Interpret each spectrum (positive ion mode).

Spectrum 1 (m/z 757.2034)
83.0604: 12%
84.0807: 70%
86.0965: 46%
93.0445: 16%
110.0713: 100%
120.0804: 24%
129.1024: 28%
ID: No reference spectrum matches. Tentative formulas, best first: C30H37N4O19+ (100% of fragment height). Small ions: 129.1024 C6H13N2O+, 120.0804 C8H10N+, 110.0713 C5H8N3+, 93.0445 C5H5N2+, 86.0965 C5H12N+, 84.0807 C5H10N+, 83.0604 C4H7N2+. Possible markers: 120.0804 (phenylalanine immonium), 110.0713 (histidine immonium), 86.0965 (leucine or isoleucine immonium). The spectrum may be mixed. RT = 13.4 min Collision energy 50.

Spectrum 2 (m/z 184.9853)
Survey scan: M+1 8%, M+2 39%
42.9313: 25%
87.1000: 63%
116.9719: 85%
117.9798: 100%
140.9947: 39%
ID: Reads as inorganic or metal-containing ion. RT = 13.4 min Collision energy 50.

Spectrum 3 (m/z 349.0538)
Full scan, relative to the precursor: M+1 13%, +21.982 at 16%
137.0459: 100% (C5H5N4O+)
187.0789: 13%
294.7220: 11%
331.0042: 14%
ID: [M+H]+ of C10H13N4O8P; a weak lead is Inosine-5'-monophosphate, O=c1nc[nH]c2c1ncn2C1OC(COP(=O)(O)O)C(O)C1O or something close to it. RT = 13.4 min Collision energy 50.
Possible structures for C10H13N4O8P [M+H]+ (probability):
Inosine-5'-monophosphate, O=c1nc[nH]c2c1ncn2C1OC(COP(=O)(O)O)C(O)C1O, p=43%
Inosine 2'-phosphate, O=c1nc[nH]c2c1ncn2C1OC(CO)C(O)C1OP(=O)(O)O, p=3%
not listed, p=54%

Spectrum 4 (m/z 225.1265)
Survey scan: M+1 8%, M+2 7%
58.0651: 100% (C3H8N+)
81.8699: 12%
92.0875: 14%
168.0688: 74% (C5H14NO3S+ (C3H7N lost))
225.1273: 53% (C8H21N2O3S+ (precursor))
ID: Best ion formula, uncertain: C8H21N2O3S+. RT = 13.4 min Collision energy 50.

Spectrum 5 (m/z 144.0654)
40.0277: 25%
72.0808: 70% (C4H10N+ (C2O3 lost))
98.0599: 49% (C5H8NO+ (CH2O2 lost))
111.1313: 29%
126.0543: 46% (C6H8NO2+ (H2O lost))
144.0653: 100% (C6H10NO3+ (precursor))
ID: Likely formula C6H9NO3 ([M+H]+, ion C6H10NO3+). The spectrum may be mixed. RT = 13.4 min Collision energy 50.
Possible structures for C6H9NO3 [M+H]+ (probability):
5,6-dimethylmorpholine-2,3-dione, CC1NC(=O)C(=O)OC1C, p=16%
Trimethadione, CN1C(=O)OC(C)(C)C1=O, p=8%
5-(2-hydroxyethyl)pyrrolidine-2,4-dione, O=C1CC(=O)C(CCO)N1, p=3%
not listed, p=73%

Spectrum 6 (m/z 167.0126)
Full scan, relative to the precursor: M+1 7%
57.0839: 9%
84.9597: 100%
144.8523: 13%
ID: Reads as inorganic or metal-containing ion. This scan alone may not settle the call. RT = 13.4 min Collision energy 50.

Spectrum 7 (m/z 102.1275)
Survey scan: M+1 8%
46.0648: 6% (C2H8N+ (C4H8 lost))
56.0356: 5%
58.0650: 8% (C3H8N+ (C3H8 lost))
74.0965: 8% (C4H12N+ (C2H4 lost))
90.0036: 4%
102.1276: 100% (C6H16N+ (precursor))
ID: Likely formula C6H15N ([M+H]+, ion C6H16N+). Likely class: Organonitrogen compounds. RT = 13.4 min Collision energy 50.
Possible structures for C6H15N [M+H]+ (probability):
Triethylamine, CCN(CC)CC, p=38%
hexylamine, CCCCCCN, p=26%
methanidyl(pentan-2-yl)azanium, [CH2-][NH2+]C(C)CCC, p=8%
not listed, p=28%

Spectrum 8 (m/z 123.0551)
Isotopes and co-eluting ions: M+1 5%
76.0942: 4%
78.0344: 2% (C5H4N+ (CH3NO lost))
80.0493: 24% (C5H6N+ (HNCO lost))
96.0441: 4% (C5H6NO+ (HCN lost))
123.0552: 100% (C6H7N2O+ (precursor))
ID: [M+H]+ of C6H6N2O, probably Nicotinamide, NC(=O)c1cccnc1. Likely class: Pyridines and derivatives. RT = 13.4 min Collision energy 50.
Possible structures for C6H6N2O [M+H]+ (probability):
Nicotinamide, NC(=O)c1cccnc1, p=70%
not listed, p=30%

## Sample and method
MS platform: Thermo Orbitrap Exploris 240
Run type: pooled QC
This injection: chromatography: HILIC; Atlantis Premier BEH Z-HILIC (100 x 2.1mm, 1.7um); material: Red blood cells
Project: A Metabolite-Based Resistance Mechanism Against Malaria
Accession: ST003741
